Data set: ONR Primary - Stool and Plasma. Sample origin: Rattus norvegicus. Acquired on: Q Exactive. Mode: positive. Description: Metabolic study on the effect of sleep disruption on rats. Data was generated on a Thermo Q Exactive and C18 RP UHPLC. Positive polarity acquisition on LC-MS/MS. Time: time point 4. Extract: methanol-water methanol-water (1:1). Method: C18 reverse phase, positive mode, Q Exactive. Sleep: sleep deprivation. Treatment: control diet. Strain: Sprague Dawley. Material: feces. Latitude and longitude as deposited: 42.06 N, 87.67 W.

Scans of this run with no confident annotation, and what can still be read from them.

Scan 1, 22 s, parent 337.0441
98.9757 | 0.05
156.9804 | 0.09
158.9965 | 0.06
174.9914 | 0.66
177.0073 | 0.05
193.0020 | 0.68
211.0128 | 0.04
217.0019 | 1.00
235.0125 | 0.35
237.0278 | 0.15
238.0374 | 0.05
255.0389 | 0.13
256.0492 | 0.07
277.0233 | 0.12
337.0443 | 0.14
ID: Reads as metal adduct ion.

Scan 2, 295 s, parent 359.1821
81.0704 | 0.02 = C6H9+
82.0740 | 0.03
95.0860 | 0.06 = C7H11+
99.0444 | 0.03 = C5H7O2+
105.0702 | 0.05 = C8H9+
107.0858 | 0.03 = C8H11+
121.1012 | 0.04 = C9H13+
133.1011 | 0.03 = C10H13+
136.1203 | 0.03
145.1012 | 0.07 = C11H13+
146.1042 | 0.03
147.1174 | 0.06 = C11H15+
147.9554 | 0.02
159.1171 | 0.08 = C12H15+
173.1323 | 0.04 = C13H17+
175.1129 | 0.03 = C12H15O+
199.1484 | 0.05 = C15H19+
216.1734 | 0.03
299.2356 | 0.04
304.7460 | 0.03
323.2362 | 0.04
341.1717 | 0.17 = C19H26NaO4+ (H2O lost)
341.2461 | 0.20
349.0983 | 0.03
359.1828 | 1.00 = C19H28NaO5+ (precursor)
ID: C19H28NaO5+; most likely C19H28O5 as [M+Na]+. No structure assigned.

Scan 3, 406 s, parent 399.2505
65.9791 | 0.03
67.0548 | 0.04 = C5H7+
69.0705 | 0.04 = C5H9+
81.0706 | 0.08 = C6H9+
93.0703 | 0.05 = C7H9+
95.0859 | 0.13 = C7H11+
97.1013 | 0.05 = C7H13+
107.0859 | 0.10 = C8H11+
109.1014 | 0.09 = C8H13+
119.0857 | 0.06 = C9H11+
121.1012 | 0.10 = C9H13+
123.1179 | 0.04 = C9H15+
133.1014 | 0.06 = C10H13+
135.1167 | 0.14 = C10H15+
147.0020 | 0.04
147.1166 | 0.10 = C11H15+
149.1321 | 0.11 = C11H17+
161.1326 | 0.06 = C12H17+
163.1489 | 0.07 = C12H19+
175.1488 | 0.07 = C13H19+
189.1631 | 0.06 = C14H21+
201.1652 | 0.05
215.1799 | 0.13 = C16H23+
332.0252 | 0.04
332.1767 | 0.05
381.3145 | 0.05
399.2492 | 1.00 = C23H36NaO4+ (precursor)
ID: [M+Na]+ of C23H36O4; best candidate, uncertain: 9'-Carboxy-gamma-chromanol, Cc1c(O)cc2c(c1C)OC(C)(CCCC(C)CCCC(C)C(=O)O)CC2. This ion alone may not settle the call.

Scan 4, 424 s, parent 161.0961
91.0544 | 0.07 = C7H7+ (C4H6O lost)
105.0702 | 0.16 = C8H9+ (C3H4O lost)
111.9684 | 0.18
119.0860 | 0.10 = C9H11+ (C2H2O lost)
119.9571 | 0.09
129.9794 | 0.08
133.1010 | 0.11 = C10H13+ (CO lost)
146.0728 | 0.09 = C10H10O+•
161.0961 | 1.00 = C11H13O+ (precursor)
ID: Ion formula C11H13O+; adduct and structure open. A better scan would help confirm this.
